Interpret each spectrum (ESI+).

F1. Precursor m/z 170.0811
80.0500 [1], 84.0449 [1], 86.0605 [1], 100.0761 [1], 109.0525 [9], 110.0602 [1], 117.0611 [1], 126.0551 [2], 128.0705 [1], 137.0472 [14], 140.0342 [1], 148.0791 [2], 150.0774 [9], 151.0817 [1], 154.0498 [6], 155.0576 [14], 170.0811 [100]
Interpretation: C8H12NO3+; most likely C8H11NO3 as [M+H]+. No structure assigned. It comes off at 3.7 min.
Fragment ions: 80.0500 = C5H6N+ loss of C3H6O3; 84.0449 = C4H6NO+ loss of C4H6O2; 86.0605 = C4H8NO+ loss of C4H4O2; 100.0761 = C5H10NO+ loss of C3H2O2; 109.0525 = C6H7NO+•; 110.0602 = C6H8NO+ loss of C2H4O2; 126.0551 = C6H8NO2+ loss of C2H4O; 128.0705 = C6H10NO2+ loss of C2H2O; 137.0472 = C7H7NO2+•; 140.0342 = C6H6NO3+ loss of C2H6; 154.0498 = C7H8NO3+ loss of CH4; 155.0576 = C7H9NO3+•; 170.0811 = C8H12NO3+ precursor

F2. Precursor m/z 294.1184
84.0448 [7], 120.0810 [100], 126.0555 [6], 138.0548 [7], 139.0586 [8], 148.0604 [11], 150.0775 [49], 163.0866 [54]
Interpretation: [M+H]+ of C11H19NO8; probably N-Acetylmuramic Acid, CC(=O)NC1C(O)OC(CO)C(O)C1OC(C)C(=O)O or a near isomer. Class: Organooxygen compounds. This scan alone may not settle the call. It comes off at 3.8 min.
Candidates for C11H19NO8 [M+H]+, with the chance of each: N-Acetylmuramic Acid, CC(=O)NC1C(O)OC(CO)C(O)C1OC(C)C(=O)O 0.57; not listed 0.43
Fragment ions: 84.0448 = C4H6NO+; 120.0810 = C8H10N+ loss of C3H10O8; 126.0555 = C6H8NO2+ loss of C5H12O6; 138.0548 = C7H8NO2+ loss of C4H12O6; 148.0604 = C5H10NO4+ loss of C6H10O4

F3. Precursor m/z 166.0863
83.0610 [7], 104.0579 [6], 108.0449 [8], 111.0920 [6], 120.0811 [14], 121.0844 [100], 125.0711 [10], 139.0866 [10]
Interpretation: C9H12NO2+; most likely C9H11NO2 as [M+H]+. No structure assigned. Some main peaks are unassigned, so the spectrum may be mixed. It comes off at 3.9 min.

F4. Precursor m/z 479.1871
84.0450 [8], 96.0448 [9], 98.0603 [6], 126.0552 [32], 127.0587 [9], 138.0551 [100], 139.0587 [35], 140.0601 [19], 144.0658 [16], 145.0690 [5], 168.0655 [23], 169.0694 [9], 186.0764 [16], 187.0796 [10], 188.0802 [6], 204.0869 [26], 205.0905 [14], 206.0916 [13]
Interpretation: [M+H-H2O]+ of C19H32N2O13; probably (NAG)(NAM)-None, CC(=O)NC1C(OC2C(CO)OC(O)C(NC(C)=O)C2OC(C)C(=O)O)OC(CO)C(O)C1O or a near isomer. Class: Organooxygen compounds. It comes off at 4.2 min.
Candidates, with the chance of each: (NAG)(NAM)-None, CC(=O)NC1C(OC2C(CO)OC(O)C(NC(C)=O)C2OC(C)C(=O)O)OC(CO)C(O)C1O as [M+H-H2O]+ 0.11; (NAG)(anNAM)-None, CC(=O)NC1C(OC2C3COC(O3)C(NC(C)=O)C2OC(C)C(=O)O)OC(CO)C(O)C1O as [M+H]+ 0.04; not listed 0.85
Fragment ions: 84.0450 = C4H6NO+; 96.0448 = C5H6NO+; 98.0603 = C5H8NO+; 126.0552 = C6H8NO2+; 138.0551 = C7H8NO2+; 144.0658 = C6H10NO3+; 168.0655 = C8H10NO3+; 186.0764 = C8H12NO4+; 204.0869 = C8H14NO5+

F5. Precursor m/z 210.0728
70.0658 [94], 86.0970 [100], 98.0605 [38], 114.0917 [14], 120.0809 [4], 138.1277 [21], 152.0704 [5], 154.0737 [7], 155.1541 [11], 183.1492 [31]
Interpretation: By mass alone: 114.0917 C6H12NO+, 98.0605 C5H8NO+, 86.0970 C5H12N+. It comes off at 4.2 min.

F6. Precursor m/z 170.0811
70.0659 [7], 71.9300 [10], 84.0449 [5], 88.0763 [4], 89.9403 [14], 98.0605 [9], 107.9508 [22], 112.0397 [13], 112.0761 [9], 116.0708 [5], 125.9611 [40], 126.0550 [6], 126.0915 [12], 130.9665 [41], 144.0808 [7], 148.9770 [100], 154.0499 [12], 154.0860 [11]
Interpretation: Tentative composition C8H12NO3+. Some main peaks are unassigned, so the spectrum may be mixed. It comes off at 4.2 min.

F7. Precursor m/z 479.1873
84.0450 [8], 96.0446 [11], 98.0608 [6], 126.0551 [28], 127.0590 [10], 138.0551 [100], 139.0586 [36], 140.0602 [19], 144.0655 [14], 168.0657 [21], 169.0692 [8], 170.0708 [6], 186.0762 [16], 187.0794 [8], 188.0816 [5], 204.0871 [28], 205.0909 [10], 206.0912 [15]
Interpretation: [M+H-H2O]+ of C19H32N2O13; probably (NAG)(NAM)-None, CC(=O)NC1C(OC2C(CO)OC(O)C(NC(C)=O)C2OC(C)C(=O)O)OC(CO)C(O)C1O or a near isomer. Class: Organooxygen compounds. It comes off at 4.2 min.
Candidates, with the chance of each: (NAG)(NAM)-None, CC(=O)NC1C(OC2C(CO)OC(O)C(NC(C)=O)C2OC(C)C(=O)O)OC(CO)C(O)C1O as [M+H-H2O]+ 0.11; (NAG)(anNAM)-None, CC(=O)NC1C(OC2C3COC(O3)C(NC(C)=O)C2OC(C)C(=O)O)OC(CO)C(O)C1O as [M+H]+ 0.04; not listed 0.85
Fragment ions: 84.0450 = C4H6NO+; 96.0446 = C5H6NO+; 98.0608 = C5H8NO+; 126.0551 = C6H8NO2+; 138.0551 = C7H8NO2+; 144.0655 = C6H10NO3+; 168.0657 = C8H10NO3+; 186.0762 = C8H12NO4+; 204.0871 = C8H14NO5+

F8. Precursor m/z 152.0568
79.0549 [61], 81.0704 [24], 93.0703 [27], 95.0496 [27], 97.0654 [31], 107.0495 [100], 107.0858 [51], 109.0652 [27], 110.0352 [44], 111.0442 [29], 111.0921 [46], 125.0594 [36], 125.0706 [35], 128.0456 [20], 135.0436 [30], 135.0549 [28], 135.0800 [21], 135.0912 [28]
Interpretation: Tentative composition C5H6N5O+. May be an in-source fragment. Some main peaks are unassigned, so the spectrum may be mixed. It comes off at 4.5 min.

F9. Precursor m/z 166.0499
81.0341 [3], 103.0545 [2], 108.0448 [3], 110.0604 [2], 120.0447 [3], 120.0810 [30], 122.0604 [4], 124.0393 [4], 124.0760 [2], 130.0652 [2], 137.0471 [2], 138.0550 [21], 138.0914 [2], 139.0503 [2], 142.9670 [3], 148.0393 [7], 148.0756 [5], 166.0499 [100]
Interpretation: C8H8NO3+; most likely C8H7NO3 as [M+H]+. No structure assigned. It comes off at 4.6 min.
Fragment ions: 81.0341 = C5H5O+ loss of C3H3NO2; 108.0448 = C6H6NO+ loss of C2H2O2; 110.0604 = C6H8NO+ loss of C2O2; 120.0447 = C7H6NO+ loss of CH2O2; 122.0604 = C7H8NO+ loss of CO2; 124.0393 = C6H6NO2+ loss of C2H2O; 138.0550 = C7H8NO2+ loss of CO; 148.0393 = C8H6NO2+ loss of H2O; 166.0499 = C8H8NO3+ precursor

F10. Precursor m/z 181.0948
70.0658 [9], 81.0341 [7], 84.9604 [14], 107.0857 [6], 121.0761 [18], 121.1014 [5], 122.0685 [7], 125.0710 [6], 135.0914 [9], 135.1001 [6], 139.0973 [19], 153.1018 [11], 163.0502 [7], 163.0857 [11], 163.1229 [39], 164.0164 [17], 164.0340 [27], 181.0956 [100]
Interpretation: By mass alone: 125.0710 C6H9N2O+. It comes off at 4.7 min.

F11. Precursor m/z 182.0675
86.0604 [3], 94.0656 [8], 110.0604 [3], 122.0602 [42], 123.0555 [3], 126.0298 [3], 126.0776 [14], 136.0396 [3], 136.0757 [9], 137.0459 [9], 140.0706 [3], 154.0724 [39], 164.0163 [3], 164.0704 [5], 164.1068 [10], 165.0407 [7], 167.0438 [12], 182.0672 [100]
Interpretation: C6H8N5O2+; most likely C6H7N5O2 as [M+H]+. No structure assigned. It comes off at 5.0 min.
Fragment ions: 86.0604 = C4H8NO+ loss of C2N4O; 126.0298 = C4H4N3O2+ loss of C2H4N2; 137.0459 = C5H5N4O+ loss of CH3NO; 154.0724 = C5H8N5O+ loss of CO; 165.0407 = C6H5N4O2+ loss of NH3; 167.0438 = C5H5N5O2+•; 182.0672 = C6H8N5O2+ precursor

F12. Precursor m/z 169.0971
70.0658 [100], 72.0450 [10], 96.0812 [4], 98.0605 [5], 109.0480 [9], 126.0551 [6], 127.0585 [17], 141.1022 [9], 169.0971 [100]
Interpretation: [M+H]+ of C8H12N2O2; best candidate, uncertain: Cyclo(-Ala-Pro), CC1N=C(O)C2CCCN2C1=O. Class: Carboxylic acids and derivatives. It comes off at 5.0 min.
Candidates for C8H12N2O2 [M+H]+, with the chance of each: Cyclo(-Ala-Pro), CC1N=C(O)C2CCCN2C1=O 0.64; not listed 0.36
Fragment ions: 70.0658 = C4H8N+ loss of C4H5NO2; 72.0450 = C3H6NO+ loss of C5H7NO; 96.0812 = C6H10N+ loss of C2H3NO2; 98.0605 = C5H8NO+ loss of C3H5NO; 126.0551 = C6H8NO2+ loss of C2H5N; 141.1022 = C7H13N2O+ loss of CO; 169.0971 = C8H13N2O2+ precursor

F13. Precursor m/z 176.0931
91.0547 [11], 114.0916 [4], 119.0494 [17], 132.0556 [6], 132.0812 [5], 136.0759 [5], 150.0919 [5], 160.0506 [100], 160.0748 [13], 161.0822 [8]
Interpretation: Tentative composition C8H10N5+. This spectrum alone may not be enough to confirm it. Some main peaks are unassigned, so the spectrum may be mixed. It comes off at 5.1 min.

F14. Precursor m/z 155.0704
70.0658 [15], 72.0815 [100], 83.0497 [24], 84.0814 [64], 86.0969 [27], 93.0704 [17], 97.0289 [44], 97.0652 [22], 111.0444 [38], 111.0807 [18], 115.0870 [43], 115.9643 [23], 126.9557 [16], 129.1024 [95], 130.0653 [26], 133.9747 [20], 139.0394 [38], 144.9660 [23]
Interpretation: Neutral losses: CO2 to 111.0807. By mass alone: 139.0394 C7H7O3+, 111.0807 C7H11O+, 111.0444 C6H7O2+, 97.0652 C6H9O+, 97.0289 C5H5O2+, 93.0704 C7H9+, 83.0497 C5H7O+. It comes off at 5.1 min.

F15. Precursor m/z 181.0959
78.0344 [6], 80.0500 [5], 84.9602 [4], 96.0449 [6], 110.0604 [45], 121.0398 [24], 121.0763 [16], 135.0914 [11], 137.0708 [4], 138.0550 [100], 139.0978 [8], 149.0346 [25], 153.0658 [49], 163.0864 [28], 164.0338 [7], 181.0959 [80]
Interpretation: Neutral losses: H2O to 163.0864, C2H4 to 153.0658, CH2O2 to 135.0914. By mass alone: 163.0864 C9H11N2O+, 153.0658 C7H9N2O2+, 139.0978 C6H11N4+, 138.0550 C7H8NO2+, 121.0763 C7H9N2+, 110.0604 C6H8NO+, 96.0449 C5H6NO+, 80.0500 C5H6N+, 78.0344 C5H4N+. It comes off at 5.2 min.

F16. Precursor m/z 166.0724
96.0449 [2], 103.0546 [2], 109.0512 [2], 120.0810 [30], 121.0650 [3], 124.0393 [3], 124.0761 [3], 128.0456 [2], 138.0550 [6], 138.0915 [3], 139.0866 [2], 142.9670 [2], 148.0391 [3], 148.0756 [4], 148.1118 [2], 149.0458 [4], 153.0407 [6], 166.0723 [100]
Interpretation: Tentative composition C6H8N5O+. It comes off at 5.4 min.

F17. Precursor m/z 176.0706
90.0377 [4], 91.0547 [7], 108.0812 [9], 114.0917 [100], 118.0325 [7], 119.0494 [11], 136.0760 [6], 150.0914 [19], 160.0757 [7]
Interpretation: The ion is C10H10NO2+. This scan alone may not settle the call. Some main peaks are unassigned, so the spectrum may be mixed. It comes off at 5.7 min.

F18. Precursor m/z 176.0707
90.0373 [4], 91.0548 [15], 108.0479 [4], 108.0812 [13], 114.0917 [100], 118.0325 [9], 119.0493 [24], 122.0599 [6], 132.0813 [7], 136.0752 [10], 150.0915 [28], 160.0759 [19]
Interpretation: The ion is C10H10NO2+. This scan alone may not settle the call. Some main peaks are unassigned, so the spectrum may be mixed. It comes off at 5.8 min.

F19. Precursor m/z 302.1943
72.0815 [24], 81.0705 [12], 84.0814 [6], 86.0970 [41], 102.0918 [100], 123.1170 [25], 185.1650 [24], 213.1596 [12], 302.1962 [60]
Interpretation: C15H28NO5+; most likely C15H27NO5 as [M+H]+. No structure assigned. It comes off at 6.0 min.
Candidates for C15H27NO5 [M+H]+, with the chance of each: CC1(C)CC(OC(=O)CCC(=O)O)CC(C)(C)N1CCO 0.18; CCON1C(C)(C)CC(OC(=O)CCC(=O)O)CC1(C)C 0.05; not listed 0.77
Fragment ions: 72.0815 = C4H10N+; 81.0705 = C6H9+; 84.0814 = C5H10N+; 86.0970 = C5H12N+; 102.0918 = C5H12NO+; 123.1170 = C9H15+ loss of C6H13NO5; 302.1962 = C15H28NO5+ precursor

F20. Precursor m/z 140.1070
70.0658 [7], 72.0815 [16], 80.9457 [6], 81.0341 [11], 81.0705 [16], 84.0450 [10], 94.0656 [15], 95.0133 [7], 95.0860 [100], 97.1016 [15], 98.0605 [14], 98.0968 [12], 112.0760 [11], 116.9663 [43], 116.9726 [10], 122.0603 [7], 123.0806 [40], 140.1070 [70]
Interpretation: C8H14NO+; most likely C8H13NO as [M+H]+. No structure assigned. It comes off at 6.4 min.
Fragment ions: 70.0658 = C4H8N+ loss of C4H6O; 72.0815 = C4H10N+ loss of C4H4O; 81.0341 = C5H5O+ loss of C3H9N; 81.0705 = C6H9+ loss of C2H5NO; 84.0450 = C4H6NO+ loss of C4H8; 94.0656 = C6H8N+ loss of C2H6O; 95.0860 = C7H11+ loss of CH3NO; 97.1016 = C7H13+ loss of HNCO; 98.0605 = C5H8NO+ loss of C3H6; 98.0968 = C6H12N+ loss of C2H2O; 112.0760 = C6H10NO+ loss of C2H4; 123.0806 = C8H11O+ loss of NH3; 140.1070 = C8H14NO+ precursor

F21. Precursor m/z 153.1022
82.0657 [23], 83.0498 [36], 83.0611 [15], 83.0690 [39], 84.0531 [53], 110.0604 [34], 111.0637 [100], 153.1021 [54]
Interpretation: The ion is C8H13N2O+. This scan alone may not settle the call. It comes off at 6.5 min.

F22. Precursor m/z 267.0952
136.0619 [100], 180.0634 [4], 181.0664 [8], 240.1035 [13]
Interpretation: The ion is C10H16N2NaO5+. Another ion of the same compound would help confirm this. It comes off at 6.8 min.

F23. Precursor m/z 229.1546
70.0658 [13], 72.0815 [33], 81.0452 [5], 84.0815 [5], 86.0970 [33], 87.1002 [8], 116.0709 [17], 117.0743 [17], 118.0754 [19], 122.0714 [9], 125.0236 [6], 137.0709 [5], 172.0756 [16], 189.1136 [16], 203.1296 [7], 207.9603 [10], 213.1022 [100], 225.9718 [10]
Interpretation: C11H21N2O3+; most likely C11H20N2O3 as [M+H]+. No structure assigned. Some main peaks are unassigned, so the spectrum may be mixed. It comes off at 7.3 min.

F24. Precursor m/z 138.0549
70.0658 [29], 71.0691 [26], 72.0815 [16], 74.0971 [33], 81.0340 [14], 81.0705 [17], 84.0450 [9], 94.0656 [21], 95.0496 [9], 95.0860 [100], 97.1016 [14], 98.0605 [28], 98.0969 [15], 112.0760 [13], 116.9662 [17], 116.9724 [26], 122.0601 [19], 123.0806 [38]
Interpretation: Tentative composition C7H8NO2+. Some main peaks are unassigned, so the spectrum may be mixed. It comes off at 7.4 min.

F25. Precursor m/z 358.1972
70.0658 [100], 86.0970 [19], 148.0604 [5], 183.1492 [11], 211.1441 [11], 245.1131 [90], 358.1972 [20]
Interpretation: Tentatively Ile-Pro-Glu, CCC(C)C(N)C(=O)N1CCCC1C(=O)NC(CCC(=O)O)C(=O)O or a related isomer (C16H27N3O6, [M+H]+). It comes off at 7.4 min.
Candidates for C16H27N3O6 [M+H]+, with the chance of each: Ile-Pro-Glu, CCC(C)C(N)C(=O)N1CCCC1C(=O)NC(CCC(=O)O)C(=O)O 0.13; Leu-Pro-Glu, CC(C)CC(N)C(=O)N1CCCC1C(=O)NC(CCC(=O)O)C(=O)O 0.10; not listed 0.77
Fragment ions: 70.0658 = C4H8N+; 86.0970 = C5H12N+; 148.0604 = C5H10NO4+; 183.1492 = C10H19N2O+ loss of C6H9NO5; 211.1441 = C11H19N2O2+ loss of C5H9NO4; 245.1131 = C10H17N2O5+ loss of C6H11NO; 358.1972 = C16H28N3O6+ precursor

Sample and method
Sample origin: Streptomyces scabiei
Acquired on: Q Exactive
Study design: Streptomyces scabiei 87.22 was grown on three media (modified MYM, YMS and OBA) and extracted with ethyl acetate. Medium-only controls were run alongside cultures to separate strain metabolites from medium background.
Sample: strain: 87.22; genotype: wild type; extract: ethyl acetate; medium: modified MYM agar
Project: Streptomyces scabiei 87.22 MYMm/YMSm/OBA positive and negative ionization mode
Tags: plant pathogen Streptomyces scabiei
MassIVE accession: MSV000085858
